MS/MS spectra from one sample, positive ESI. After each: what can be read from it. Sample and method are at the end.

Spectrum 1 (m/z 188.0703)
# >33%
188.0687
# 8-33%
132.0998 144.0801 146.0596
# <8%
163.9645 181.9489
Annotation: Composition C11H10NO2+; not identified further. A better scan would help confirm this. Eluted at 0.8 min.

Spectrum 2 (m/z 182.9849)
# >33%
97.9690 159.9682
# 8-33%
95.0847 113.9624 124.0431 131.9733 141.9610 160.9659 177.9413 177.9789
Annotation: Reads as inorganic or metal-containing ion. Confidence 0.80. Eluted at 0.8 min.

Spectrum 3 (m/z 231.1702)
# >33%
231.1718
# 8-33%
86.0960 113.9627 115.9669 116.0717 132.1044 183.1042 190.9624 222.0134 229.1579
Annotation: Best ion formula, uncertain: C11H23N2O3+. A better scan would help confirm this. Eluted at 0.8 min.

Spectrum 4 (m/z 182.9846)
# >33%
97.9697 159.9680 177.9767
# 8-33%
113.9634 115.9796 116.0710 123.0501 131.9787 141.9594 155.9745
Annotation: Reads as inorganic or metal-containing ion. Confidence 0.80. Eluted at 0.8 min.

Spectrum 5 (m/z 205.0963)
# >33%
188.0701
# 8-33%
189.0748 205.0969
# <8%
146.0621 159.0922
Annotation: Likely Tryptophan, NC(Cc1c[nH]c2ccccc12)C(=O)O (C11H12N2O2, [M+H]+). Likely class: Indoles and derivatives. A better scan would help confirm this. Confidence 0.72. Eluted at 0.8 min.
Ranked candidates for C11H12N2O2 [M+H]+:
Tryptophan, NC(Cc1c[nH]c2ccccc12)C(=O)O: 0.72
not listed: 0.28
Annotated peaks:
188.0701 = C11H10NO2+
205.0969 = C11H13N2O2+ precursor

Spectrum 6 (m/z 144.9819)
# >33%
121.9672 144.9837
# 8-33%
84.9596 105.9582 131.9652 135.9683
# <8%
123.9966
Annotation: Best ion formula, uncertain: C5H2N2NaS+. A better scan would help confirm this. Much of the strong signal is not assigned to this ion. Eluted at 0.9 min.

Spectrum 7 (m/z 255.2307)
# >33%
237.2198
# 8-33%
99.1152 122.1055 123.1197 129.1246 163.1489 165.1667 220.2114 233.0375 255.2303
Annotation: C16H31O2+; most likely C16H30O2 as [M+H]+. No structure assigned. Much of the strong signal is not assigned to this ion. Eluted at 0.9 min.

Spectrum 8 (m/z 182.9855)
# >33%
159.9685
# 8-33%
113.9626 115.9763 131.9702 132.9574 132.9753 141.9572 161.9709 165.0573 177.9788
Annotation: Reads as inorganic or metal-containing ion. Confidence 0.80. Eluted at 1.0 min.

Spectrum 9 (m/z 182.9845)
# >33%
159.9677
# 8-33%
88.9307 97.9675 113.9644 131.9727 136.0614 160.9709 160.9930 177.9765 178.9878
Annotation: Reads as inorganic or metal-containing ion. Confidence 0.80. Eluted at 1.2 min.

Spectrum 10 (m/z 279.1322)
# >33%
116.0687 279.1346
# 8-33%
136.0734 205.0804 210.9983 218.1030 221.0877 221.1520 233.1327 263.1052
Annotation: Best ion formula, uncertain: C14H19N2O4+. A better scan would help confirm this. Eluted at 1.2 min.

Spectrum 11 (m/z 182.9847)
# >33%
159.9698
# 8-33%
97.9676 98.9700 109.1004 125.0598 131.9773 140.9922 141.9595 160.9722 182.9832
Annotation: Reads as inorganic or metal-containing ion. Confidence 0.80. Eluted at 1.3 min.

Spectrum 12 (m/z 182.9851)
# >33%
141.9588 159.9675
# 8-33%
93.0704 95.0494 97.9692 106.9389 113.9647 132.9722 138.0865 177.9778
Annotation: Reads as inorganic or metal-containing ion. Confidence 0.80. Eluted at 1.3 min.

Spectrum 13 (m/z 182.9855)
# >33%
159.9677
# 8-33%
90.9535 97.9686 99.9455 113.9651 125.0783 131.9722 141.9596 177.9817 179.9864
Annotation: Reads as inorganic or metal-containing ion. Confidence 0.80. Eluted at 1.3 min.

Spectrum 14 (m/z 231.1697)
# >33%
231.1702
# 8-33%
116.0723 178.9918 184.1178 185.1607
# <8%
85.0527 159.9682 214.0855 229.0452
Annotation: Composition C11H23N2O3+; not identified further. A better scan would help confirm this. Eluted at 1.4 min.

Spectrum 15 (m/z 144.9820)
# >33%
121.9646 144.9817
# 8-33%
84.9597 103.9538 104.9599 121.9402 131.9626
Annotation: Reads as inorganic or metal-containing ion. Confidence 0.80. Eluted at 1.4 min.

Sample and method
Organism: Homo sapiens
Acquired on: maXis
Preparation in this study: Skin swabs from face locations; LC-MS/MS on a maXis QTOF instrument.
Time: day 14, 84 hours after use
Treatment: Colgate facial cleanser
Material: facial skin swab
Dataset: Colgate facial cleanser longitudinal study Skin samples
Keywords: Facial cleanser, skin, temporal
